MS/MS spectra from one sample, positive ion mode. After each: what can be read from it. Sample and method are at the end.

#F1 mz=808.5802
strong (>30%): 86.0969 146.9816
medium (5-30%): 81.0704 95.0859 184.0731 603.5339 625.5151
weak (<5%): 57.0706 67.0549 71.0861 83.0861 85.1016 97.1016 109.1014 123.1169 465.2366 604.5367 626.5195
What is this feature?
Ion C44H84NNaO8P+, likely [M+Na]+ of C44H84NO8P; structure open. Confidence 0.82. Retention time: 15.8 min.
Peak assignments: 146.9816 C2H5NaO4P+; 109.1014 C8H13+; 95.0859 C7H11+; 86.0969 C5H12N+; 81.0704 C6H9+; 71.0861 C5H11+; 67.0549 C5H7+; 57.0706 C4H9+

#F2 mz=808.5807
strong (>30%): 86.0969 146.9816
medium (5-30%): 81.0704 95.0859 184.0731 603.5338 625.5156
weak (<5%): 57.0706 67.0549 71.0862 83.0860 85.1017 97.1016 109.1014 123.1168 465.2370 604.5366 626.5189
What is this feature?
Ion C44H84NNaO8P+, likely [M+Na]+ of C44H84NO8P; structure open. Confidence 0.72. Retention time: 16.1 min.
Peak assignments: 146.9816 C2H5NaO4P+; 109.1014 C8H13+; 95.0859 C7H11+; 86.0969 C5H12N+; 81.0704 C6H9+; 67.0549 C5H7+

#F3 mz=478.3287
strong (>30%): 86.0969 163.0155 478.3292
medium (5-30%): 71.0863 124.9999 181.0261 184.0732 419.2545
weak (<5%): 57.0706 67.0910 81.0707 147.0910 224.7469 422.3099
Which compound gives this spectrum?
Likely the lipid LPC 16:0 (C24H50NO7P, [M+H-H2O]+). Confidence 0.80. Retention time: 16.1 min.
Peak assignments: 478.3292 C24H49NO6P+ precursor; 419.2545 C21H40O6P+ loss of C3H9N; 184.0732 C5H15NO4P+; 181.0261 C5H10O5P+; 163.0155 C5H8O4P+; 124.9999 C2H6O4P+; 86.0969 C5H12N+; 81.0707 C6H9+; 71.0863 C5H11+

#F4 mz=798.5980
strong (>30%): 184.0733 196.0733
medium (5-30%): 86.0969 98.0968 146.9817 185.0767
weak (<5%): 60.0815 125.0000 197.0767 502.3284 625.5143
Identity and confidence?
Ion C45H85NO8P+, likely [M+H]+ of C45H84NO8P; structure open. Confidence 0.86. Retention time: 16.1 min.
Peak assignments: 196.0733 C6H15NO4P+; 184.0733 C5H15NO4P+; 98.0968 C6H12N+; 86.0969 C5H12N+

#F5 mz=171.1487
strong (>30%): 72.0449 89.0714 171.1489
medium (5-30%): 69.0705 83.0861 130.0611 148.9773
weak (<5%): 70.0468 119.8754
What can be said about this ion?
Ion C9H19N2O+, likely [M+H]+ of C9H18N2O; structure open. Confidence 0.88. Retention time: 15.9 min.
Peak assignments: 171.1489 C9H19N2O+ precursor; 89.0714 C3H9N2O+ loss of C6H10; 83.0861 C6H11+ loss of C3H8N2O; 72.0449 C3H6NO+ loss of C6H13N; 69.0705 C5H9+
Chance of each structure for C9H18N2O [M+H]+: 3-Cyclohexyl-1,1-dimethylurea, CN(C)C(=O)NC1CCCCC1 (0.27); none of these (0.73)

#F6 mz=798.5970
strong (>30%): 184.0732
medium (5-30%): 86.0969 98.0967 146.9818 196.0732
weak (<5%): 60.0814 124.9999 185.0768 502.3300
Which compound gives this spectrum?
Ion formula probably C45H85NO8P+. Retention time: 15.9 min.
Peak assignments: 196.0732 C6H15NO4P+; 184.0732 C5H15NO4P+; 98.0967 C6H12N+; 86.0969 C5H12N+

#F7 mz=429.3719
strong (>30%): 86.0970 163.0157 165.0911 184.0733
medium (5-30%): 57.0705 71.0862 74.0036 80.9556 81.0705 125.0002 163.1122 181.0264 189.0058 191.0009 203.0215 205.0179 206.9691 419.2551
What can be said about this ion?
Low-mass fragments fit 86.0970 C5H12N+, 81.0705 C6H9+, 71.0862 C5H11+, 57.0705 C4H9+. Formula: undetermined. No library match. Retention time: 15.8 min.

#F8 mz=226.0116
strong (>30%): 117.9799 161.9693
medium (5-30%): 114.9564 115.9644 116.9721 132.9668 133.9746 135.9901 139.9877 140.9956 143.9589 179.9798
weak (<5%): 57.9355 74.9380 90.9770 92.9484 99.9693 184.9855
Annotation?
Reads as inorganic or metal-containing ion. Confidence 0.80. Retention time: 15.9 min.

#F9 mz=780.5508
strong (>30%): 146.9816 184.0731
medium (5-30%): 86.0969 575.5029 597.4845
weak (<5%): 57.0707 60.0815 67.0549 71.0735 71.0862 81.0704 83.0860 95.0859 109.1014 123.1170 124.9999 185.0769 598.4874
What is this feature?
A weak lead: PC 36:5, C44H78NO8P, [M+H]+. Confidence 0.68. Retention time: 15.9 min.
Peak assignments: 575.5029 C37H67O4+; 184.0731 C5H15NO4P+; 95.0859 C7H11+; 86.0969 C5H12N+

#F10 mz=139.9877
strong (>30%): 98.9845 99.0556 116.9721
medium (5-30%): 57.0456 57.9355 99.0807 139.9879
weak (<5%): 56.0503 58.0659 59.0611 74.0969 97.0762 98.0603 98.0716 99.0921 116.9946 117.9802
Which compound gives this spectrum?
Formula: undetermined. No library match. Retention time: 15.9 min.

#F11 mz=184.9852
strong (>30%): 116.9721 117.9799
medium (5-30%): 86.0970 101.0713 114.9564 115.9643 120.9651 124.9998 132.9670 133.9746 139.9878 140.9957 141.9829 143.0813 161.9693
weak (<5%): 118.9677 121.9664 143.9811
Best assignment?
Reads as inorganic or metal-containing ion. Confidence 0.80. Retention time: 15.9 min.

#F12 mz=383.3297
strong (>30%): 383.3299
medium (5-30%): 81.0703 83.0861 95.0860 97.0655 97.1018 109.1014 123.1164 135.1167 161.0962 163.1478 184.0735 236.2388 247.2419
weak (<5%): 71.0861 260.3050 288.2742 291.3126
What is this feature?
Low-mass fragments fit 135.1167 C10H15+, 109.1014 C8H13+, 97.1018 C7H13+, 97.0655 C6H9O+, 95.0860 C7H11+, 83.0861 C6H11+, 81.0703 C6H9+, 71.0861 C5H11+. Formula: undetermined. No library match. Retention time: 15.8 min.

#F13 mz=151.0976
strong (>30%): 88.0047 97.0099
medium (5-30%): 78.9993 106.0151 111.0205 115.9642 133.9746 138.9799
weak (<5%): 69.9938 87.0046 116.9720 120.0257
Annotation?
Ion formula probably C6H15O4+. This scan alone may not settle the call. Some main peaks are unassigned, so the spectrum may be mixed. Retention time: 15.9 min.

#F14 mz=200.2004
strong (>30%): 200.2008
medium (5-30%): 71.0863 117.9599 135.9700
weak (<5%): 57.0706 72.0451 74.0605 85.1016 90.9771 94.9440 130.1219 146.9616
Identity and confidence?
Ion C12H26NO+, likely [M+H]+ of C12H25NO; structure open. Retention time: 16.0 min.

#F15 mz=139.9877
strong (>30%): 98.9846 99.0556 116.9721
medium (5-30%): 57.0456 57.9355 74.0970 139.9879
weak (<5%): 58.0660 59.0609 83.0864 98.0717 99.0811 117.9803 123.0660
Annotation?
Formula: undetermined. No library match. Retention time: 16.1 min.

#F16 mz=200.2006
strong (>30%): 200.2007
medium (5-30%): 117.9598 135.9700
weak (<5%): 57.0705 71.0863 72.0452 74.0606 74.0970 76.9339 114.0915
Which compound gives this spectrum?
Ion C12H26NO+, likely [M+H]+ of C12H25NO; structure open. Retention time: 15.8 min.

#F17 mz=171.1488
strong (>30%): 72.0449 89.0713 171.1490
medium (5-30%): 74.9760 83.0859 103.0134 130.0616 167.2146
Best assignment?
Ion C9H19N2O+, likely [M+H]+ of C9H18N2O; structure open. Confidence 0.88. Retention time: 16.1 min.
Peak assignments: 171.1490 C9H19N2O+ precursor; 89.0713 C3H9N2O+ loss of C6H10; 83.0859 C6H11+ loss of C3H8N2O; 72.0449 C3H6NO+ loss of C6H13N
Chance of each structure for C9H18N2O [M+H]+: 3-Cyclohexyl-1,1-dimethylurea, CN(C)C(=O)NC1CCCCC1 (0.27); none of these (0.73)

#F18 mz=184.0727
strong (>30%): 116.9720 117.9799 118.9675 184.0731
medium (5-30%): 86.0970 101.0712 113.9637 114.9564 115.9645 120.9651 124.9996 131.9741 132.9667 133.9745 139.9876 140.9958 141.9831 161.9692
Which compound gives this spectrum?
Ion formula probably C5H15NO4P+. Some main peaks are unassigned, so the spectrum may be mixed. Retention time: 15.9 min.

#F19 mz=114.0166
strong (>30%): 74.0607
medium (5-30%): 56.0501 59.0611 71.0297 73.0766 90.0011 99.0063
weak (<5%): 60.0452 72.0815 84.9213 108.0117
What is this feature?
Formula: undetermined. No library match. Retention time: 16.0 min.

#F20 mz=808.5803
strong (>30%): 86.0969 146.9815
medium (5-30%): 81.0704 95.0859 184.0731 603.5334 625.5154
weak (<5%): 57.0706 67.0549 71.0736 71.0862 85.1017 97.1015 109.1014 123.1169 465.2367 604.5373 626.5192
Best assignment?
Ion C44H84NNaO8P+, likely [M+Na]+ of C44H84NO8P; structure open. Confidence 0.72. Retention time: 15.9 min.
Peak assignments: 146.9815 C2H5NaO4P+; 109.1014 C8H13+; 95.0859 C7H11+; 86.0969 C5H12N+; 81.0704 C6H9+; 71.0862 C5H11+; 67.0549 C5H7+; 57.0706 C4H9+

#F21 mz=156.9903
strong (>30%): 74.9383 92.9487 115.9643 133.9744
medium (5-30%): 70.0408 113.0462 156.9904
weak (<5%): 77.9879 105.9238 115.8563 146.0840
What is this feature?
Reads as inorganic or metal-containing ion. Confidence 0.80. Retention time: 15.8 min.

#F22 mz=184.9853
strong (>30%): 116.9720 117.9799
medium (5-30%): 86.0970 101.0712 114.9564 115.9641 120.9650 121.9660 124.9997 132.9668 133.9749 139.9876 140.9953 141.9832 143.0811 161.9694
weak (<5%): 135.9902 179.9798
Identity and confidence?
Reads as inorganic or metal-containing ion. Confidence 0.80. Retention time: 16.1 min.

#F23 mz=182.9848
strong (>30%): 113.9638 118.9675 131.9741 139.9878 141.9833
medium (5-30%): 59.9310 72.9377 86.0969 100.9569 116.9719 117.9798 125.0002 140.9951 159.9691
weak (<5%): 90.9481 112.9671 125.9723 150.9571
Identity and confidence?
Reads as inorganic or metal-containing ion. Confidence 0.80. Retention time: 15.9 min.

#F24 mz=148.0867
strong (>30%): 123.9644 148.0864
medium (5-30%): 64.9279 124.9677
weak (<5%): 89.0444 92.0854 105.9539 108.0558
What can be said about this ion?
Ion formula C8H10N3+; adduct and structure open. Another ion of the same compound would help confirm this. Some main peaks are unassigned, so the spectrum may be mixed. Retention time: 15.9 min.

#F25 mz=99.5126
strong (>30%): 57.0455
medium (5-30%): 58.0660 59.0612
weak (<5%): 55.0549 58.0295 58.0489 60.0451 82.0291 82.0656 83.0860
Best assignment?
Formula: undetermined. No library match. Retention time: 16.0 min.

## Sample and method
Species: Equus caballus
Method: dd-MS2 acquisition
Material: blood plasma
Study: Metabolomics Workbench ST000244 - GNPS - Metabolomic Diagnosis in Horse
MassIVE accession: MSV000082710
